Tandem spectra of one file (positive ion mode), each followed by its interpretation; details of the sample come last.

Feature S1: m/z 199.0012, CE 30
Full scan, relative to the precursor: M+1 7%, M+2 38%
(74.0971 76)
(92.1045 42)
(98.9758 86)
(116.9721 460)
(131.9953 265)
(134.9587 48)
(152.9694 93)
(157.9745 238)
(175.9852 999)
Reads as inorganic or metal-containing ion. Estimated probability 0.80. Elutes at 47 s.

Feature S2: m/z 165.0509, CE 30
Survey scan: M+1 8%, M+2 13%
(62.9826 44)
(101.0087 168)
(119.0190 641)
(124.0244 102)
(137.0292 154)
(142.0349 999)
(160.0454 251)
Reads as magnesium adduct ion (MgC6H9N2O2+). Estimated probability 0.94. Elutes at 48 s.

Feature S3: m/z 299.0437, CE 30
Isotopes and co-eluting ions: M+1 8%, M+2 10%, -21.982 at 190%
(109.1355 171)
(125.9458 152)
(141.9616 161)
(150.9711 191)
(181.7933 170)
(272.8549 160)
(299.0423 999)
Reads as inorganic or metal-containing ion. Estimated probability 0.65. Elutes at 48 s.

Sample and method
Species: Homo sapiens
Acquired on: Thermo Q Exactive Orbitrap
Study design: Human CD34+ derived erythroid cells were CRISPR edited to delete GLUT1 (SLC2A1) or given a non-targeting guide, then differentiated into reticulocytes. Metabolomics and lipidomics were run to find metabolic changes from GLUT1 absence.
Method: lipidomics, positive mode
Material: cultured CD34+-derived reticulocytes
Extract: MeOH:MeCN:H2O (5:3:2)
Title: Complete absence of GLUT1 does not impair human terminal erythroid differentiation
